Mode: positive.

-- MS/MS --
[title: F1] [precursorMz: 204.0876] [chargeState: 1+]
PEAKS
55.0550 = 8% [C4H7+]
60.0451 = 27% [C2H6NO+]
68.0502 = 5% [C4H6N+]
69.0340 = 8% [C4H5O+]
70.0658 = 6% [C4H8N+]
72.0450 = 6% [C3H6NO+]
80.0500 = 7% [C5H6N+]
81.0341 = 9% [C5H5O+]
81.0704 = 7% [C6H9+]
84.0449 = 40% [C4H6NO+]
96.0447 = 38% [C5H6NO+]
97.0288 = 14% [C5H5O2+]
98.0603 = 37% [C5H8NO+]
108.0445 = 10% [C6H6NO+ (loss of C2H8O4)]
109.0286 = 9% [C6H5O2+ (loss of C2H9NO3)]
113.9639 = 7%
125.0057 = 8%
126.0550 = 67% [C6H8NO2+ (loss of C2H6O3)]
127.0390 = 7% [C6H7O3+ (loss of C2H7NO2)]
138.0549 = 100% [C7H8NO2+ (loss of CH6O3)]
139.0585 = 8%
144.0655 = 75% [C6H10NO3+ (loss of C2H4O2)]
149.0231 = 16%
161.0954 = 9%
168.0656 = 15% [C8H10NO3+ (loss of 2 H2O)]
186.0500 = 14%
186.0759 = 22% [C8H12NO4+ (loss of H2O)]
204.0863 = 10% [C8H14NO5+ precursor]
[M+H-H2O]+ of C8H15NO6; probably N-acetylglucosamine, CC(=O)NC1C(O)OC(CO)C(O)C1O or a near isomer. Likely class: Organooxygen compounds. (p = 0.74). Retention 2.6 min.
Structure candidates for C8H15NO6 [M+H-H2O]+, most likely first: N-acetylglucosamine, CC(=O)NC1C(O)OC(CO)C(O)C1O (0.43); N-Acetyl-D-Mannosamine, CC(=O)NC(C=O)C(O)C(O)C(O)CO (0.05); something else (0.52)

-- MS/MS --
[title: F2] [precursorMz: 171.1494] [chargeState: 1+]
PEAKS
55.0550 = 22% [C4H7+]
57.0706 = 5% [C4H9+]
67.0549 = 8% [C5H7+]
69.0705 = 10% [C5H9+]
72.0450 = 84% [C3H6NO+ (loss of C6H13N)]
79.0547 = 4% [C6H7+ (loss of C3H12N2O)]
81.0704 = 7% [C6H9+ (loss of C3H10N2O)]
83.0860 = 25% [C6H11+ (loss of C3H8N2O)]
88.0761 = 7% [C4H10NO+ (loss of C5H9N)]
88.9532 = 4%
89.0714 = 79% [C3H9N2O+ (loss of C6H10)]
89.9401 = 5%
92.0498 = 21% [C6H6N+ (loss of C3H13NO)]
93.0577 = 28% [C6H7N+•]
93.0702 = 6% [C7H9+ (loss of C2H10N2O)]
95.0858 = 6% [C7H11+ (loss of C2H8N2O)]
107.0857 = 7% [C8H11+ (loss of CH8N2O)]
109.1014 = 8% [C8H13+ (loss of CH6N2O)]
122.0193 = 15%
125.0961 = 5% [C8H13O+ (loss of CH6N2)]
128.9508 = 27%
130.9665 = 11%
131.9298 = 4%
132.0036 = 9%
146.9614 = 4%
148.9768 = 5%
150.0141 = 16%
171.1491 = 100% [C9H19N2O+ precursor]
C9H19N2O+; most likely C9H18N2O as [M+H]+. No structure assigned. (p = 0.87). Retention 2.8 min.

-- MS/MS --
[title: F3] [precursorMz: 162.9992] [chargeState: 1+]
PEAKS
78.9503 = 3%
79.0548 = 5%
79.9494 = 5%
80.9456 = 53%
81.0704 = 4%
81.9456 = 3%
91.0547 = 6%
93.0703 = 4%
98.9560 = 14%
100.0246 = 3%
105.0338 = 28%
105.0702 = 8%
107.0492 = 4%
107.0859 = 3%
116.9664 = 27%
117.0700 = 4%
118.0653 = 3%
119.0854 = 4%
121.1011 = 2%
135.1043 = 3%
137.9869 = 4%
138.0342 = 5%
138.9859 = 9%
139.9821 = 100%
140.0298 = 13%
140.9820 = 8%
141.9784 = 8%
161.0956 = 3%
Unknown. Retention 2.4 min.

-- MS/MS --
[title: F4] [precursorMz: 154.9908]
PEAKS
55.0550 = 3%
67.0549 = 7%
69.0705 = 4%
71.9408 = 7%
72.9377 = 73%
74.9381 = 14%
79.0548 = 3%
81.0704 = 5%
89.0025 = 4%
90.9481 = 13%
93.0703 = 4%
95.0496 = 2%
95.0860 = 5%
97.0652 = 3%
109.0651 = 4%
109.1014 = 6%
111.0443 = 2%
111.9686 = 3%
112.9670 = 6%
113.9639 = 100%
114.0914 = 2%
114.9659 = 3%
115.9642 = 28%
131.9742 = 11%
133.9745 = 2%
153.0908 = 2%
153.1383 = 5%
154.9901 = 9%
Reads as inorganic or metal-containing ion. (p = 0.80). Retention 2.7 min.

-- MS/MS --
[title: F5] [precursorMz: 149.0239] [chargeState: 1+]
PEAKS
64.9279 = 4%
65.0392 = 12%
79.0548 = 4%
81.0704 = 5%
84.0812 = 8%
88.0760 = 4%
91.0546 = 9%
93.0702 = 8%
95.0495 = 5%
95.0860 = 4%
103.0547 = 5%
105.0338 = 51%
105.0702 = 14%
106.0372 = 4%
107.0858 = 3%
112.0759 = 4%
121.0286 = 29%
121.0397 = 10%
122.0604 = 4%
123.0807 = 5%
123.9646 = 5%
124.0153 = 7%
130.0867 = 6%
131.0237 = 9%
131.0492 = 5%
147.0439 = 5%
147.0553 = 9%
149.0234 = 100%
Neutral losses: CO to 121.0286, CO2 to 105.0338. Retention 2.6 min.

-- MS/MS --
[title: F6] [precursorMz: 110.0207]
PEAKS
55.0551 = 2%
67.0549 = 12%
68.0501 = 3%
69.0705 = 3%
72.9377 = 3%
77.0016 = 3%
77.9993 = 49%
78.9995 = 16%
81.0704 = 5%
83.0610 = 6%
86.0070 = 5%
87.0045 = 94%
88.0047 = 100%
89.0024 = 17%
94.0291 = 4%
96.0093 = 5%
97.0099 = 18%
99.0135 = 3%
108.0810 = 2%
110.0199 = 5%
Unassigned. Retention 2.7 min.

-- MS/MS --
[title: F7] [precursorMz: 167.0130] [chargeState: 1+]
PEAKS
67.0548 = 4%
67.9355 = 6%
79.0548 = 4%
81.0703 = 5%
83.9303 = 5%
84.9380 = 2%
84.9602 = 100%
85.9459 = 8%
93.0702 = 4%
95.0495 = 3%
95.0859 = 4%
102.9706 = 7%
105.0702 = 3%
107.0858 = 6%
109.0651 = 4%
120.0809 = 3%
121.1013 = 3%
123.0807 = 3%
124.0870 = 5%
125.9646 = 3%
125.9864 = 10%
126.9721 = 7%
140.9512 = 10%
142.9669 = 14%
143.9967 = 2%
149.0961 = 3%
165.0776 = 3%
Reads as inorganic or metal-containing ion. A better scan would help confirm this. (p = 0.77). Retention 2.8 min.

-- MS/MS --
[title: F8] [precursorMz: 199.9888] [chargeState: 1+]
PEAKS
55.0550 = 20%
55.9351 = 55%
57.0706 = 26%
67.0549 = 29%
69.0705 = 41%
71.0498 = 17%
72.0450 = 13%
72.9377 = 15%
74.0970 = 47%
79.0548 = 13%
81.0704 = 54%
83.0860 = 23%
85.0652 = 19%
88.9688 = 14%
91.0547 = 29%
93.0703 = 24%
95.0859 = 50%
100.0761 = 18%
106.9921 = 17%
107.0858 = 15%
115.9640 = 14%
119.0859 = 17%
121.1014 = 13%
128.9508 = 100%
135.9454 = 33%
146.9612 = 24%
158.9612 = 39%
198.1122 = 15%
Reads as iron adduct ion (FeC5H8N2O3+). (p = 0.97). Retention 2.7 min.

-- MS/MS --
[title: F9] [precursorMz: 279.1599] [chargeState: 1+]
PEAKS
55.0549 = 5% [C4H7+]
57.0707 = 25% [C4H9+]
59.0498 = 5% [C3H7O+]
67.0548 = 9% [C5H7+]
69.0705 = 5% [C5H9+]
70.0657 = 9%
79.0547 = 7% [C6H7+]
81.0703 = 11% [C6H9+]
83.0859 = 4% [C6H11+]
87.0444 = 6% [C4H7O2+]
91.0546 = 7% [C7H7+]
93.0703 = 6% [C7H9+]
95.0858 = 11% [C7H11+]
105.0702 = 4% [C8H9+]
107.0854 = 5% [C8H11+]
109.1014 = 7% [C8H13+]
117.0698 = 3%
121.0282 = 3%
121.1011 = 7% [C9H13+]
133.1012 = 3%
147.1161 = 2%
149.0233 = 100% [C8H5O3+]
150.0266 = 6%
219.0560 = 5%
235.1684 = 7%
263.1637 = 3%
277.1791 = 12%
279.1570 = 7% [C16H23O4+ precursor]
Tentative composition C16H23O4+. A better scan would help confirm this. (p = 0.60). Retention 2.6 min.

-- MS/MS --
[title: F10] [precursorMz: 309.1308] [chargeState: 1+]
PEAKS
55.0549 = 8% [C4H7+]
57.0706 = 14% [C4H9+]
59.0499 = 20% [C3H7O+]
60.0451 = 7%
67.0548 = 8% [C5H7+]
69.0704 = 11% [C5H9+]
71.0861 = 6% [C5H11+]
79.0548 = 6% [C6H7+]
81.0703 = 10% [C6H9+]
83.0860 = 8% [C6H11+]
84.0449 = 7%
93.0701 = 6% [C7H9+]
95.0860 = 11% [C7H11+]
107.0857 = 6% [C8H11+]
109.1014 = 7% [C8H13+]
121.0286 = 21% [C7H5O2+]
121.1016 = 6% [C9H13+]
151.0389 = 7% [C8H7O3+]
154.0500 = 6%
167.0336 = 12% [C8H7O4+]
197.0442 = 9% [C9H9O5+]
232.0813 = 7%
274.0916 = 27%
291.1943 = 6%
292.1026 = 6%
293.2094 = 8%
307.1875 = 35%
309.1304 = 100% [C14H22NaO6+ precursor]
Tentative composition C14H22NaO6+. This ion alone may not settle the call. (p = 0.64). Retention 2.8 min.

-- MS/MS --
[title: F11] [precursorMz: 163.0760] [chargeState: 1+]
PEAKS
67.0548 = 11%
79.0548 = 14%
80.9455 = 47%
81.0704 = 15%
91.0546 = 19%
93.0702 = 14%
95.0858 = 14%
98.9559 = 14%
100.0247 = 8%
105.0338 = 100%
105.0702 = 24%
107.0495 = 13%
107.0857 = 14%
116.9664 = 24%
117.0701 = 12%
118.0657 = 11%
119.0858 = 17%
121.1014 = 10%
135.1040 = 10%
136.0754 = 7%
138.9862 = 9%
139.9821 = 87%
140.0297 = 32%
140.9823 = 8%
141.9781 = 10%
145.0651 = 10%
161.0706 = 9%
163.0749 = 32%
Neutral losses: CO2 to 119.0858, CH2O2 to 117.0701. Low-mass fragments fit 119.0858 C9H11+, 118.0657 C8H8N+, 117.0701 C9H9+, 107.0857 C8H11+, 107.0495 C7H7O+, 105.0702 C8H9+, 93.0702 C7H9+, 91.0546 C7H7+, 81.0704 C6H9+, 79.0548 C6H7+, 67.0548 C5H7+. Commonly read as 91.0546 (benzyl or tropylium), though other structures fit. Retention 2.6 min.

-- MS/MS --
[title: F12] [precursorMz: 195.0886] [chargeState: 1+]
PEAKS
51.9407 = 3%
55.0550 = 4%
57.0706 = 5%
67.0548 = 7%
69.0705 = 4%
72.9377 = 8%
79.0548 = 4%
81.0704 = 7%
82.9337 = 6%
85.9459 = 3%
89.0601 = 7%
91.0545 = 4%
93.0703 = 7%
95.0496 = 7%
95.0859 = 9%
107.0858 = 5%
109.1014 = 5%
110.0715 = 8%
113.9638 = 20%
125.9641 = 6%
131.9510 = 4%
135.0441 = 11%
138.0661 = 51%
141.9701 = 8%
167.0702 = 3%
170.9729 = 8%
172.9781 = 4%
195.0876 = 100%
Low-mass fragments fit 138.0661 C6H8N3O+, 110.0715 C5H8N3+, 93.0703 C7H9+, 91.0545 C7H7+, 89.0601 C4H9O2+, 79.0548 C6H7+, 69.0705 C5H9+, 67.0548 C5H7+, 57.0706 C4H9+, 55.0550 C4H7+. Commonly read as 110.0715 (histidine immonium), though other structures fit. Retention 2.6 min.

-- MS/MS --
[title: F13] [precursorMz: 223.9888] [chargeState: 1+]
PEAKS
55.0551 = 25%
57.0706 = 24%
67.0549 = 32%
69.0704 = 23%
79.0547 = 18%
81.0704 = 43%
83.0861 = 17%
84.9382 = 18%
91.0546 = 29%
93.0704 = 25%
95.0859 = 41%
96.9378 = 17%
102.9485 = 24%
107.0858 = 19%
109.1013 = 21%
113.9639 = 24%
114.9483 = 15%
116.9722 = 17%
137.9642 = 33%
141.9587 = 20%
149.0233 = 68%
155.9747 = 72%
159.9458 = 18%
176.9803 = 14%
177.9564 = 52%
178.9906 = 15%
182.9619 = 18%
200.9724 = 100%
Reads as inorganic or metal-containing ion. A better scan would help confirm this. (p = 0.74). Retention 2.7 min.

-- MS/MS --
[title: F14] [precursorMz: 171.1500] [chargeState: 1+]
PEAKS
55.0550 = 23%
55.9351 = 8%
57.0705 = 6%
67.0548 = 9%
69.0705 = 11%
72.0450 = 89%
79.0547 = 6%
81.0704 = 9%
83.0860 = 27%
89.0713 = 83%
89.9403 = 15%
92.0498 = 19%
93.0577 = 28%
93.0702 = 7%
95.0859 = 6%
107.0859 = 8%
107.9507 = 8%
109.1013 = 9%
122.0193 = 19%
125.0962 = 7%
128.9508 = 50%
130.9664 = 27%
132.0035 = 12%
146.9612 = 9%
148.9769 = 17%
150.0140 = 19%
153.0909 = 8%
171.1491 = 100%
Low-mass fragments fit 125.0962 C8H13O+, 109.1013 C8H13+, 95.0859 C7H11+, 89.0713 C3H9N2O+, 83.0860 C6H11+, 81.0704 C6H9+, 72.0450 C3H6NO+, 69.0705 C5H9+, 67.0548 C5H7+, 57.0705 C4H9+, 55.0550 C4H7+. Retention 2.6 min.

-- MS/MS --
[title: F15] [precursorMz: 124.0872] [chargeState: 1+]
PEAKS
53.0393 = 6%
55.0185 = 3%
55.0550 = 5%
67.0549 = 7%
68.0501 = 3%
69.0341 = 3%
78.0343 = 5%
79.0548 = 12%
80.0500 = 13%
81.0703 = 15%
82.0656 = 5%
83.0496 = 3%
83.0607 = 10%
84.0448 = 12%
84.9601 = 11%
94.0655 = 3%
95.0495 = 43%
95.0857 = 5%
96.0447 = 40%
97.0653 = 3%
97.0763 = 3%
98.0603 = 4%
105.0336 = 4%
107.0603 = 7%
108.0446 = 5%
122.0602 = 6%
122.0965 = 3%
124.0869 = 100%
C6H10N3+; most likely C6H9N3 as [M+H]+. No structure assigned. Retention 2.8 min.

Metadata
Mass spectrometer: Q Exactive
Run type: blank
Method: C8 column, positive mode, Q Exactive
Data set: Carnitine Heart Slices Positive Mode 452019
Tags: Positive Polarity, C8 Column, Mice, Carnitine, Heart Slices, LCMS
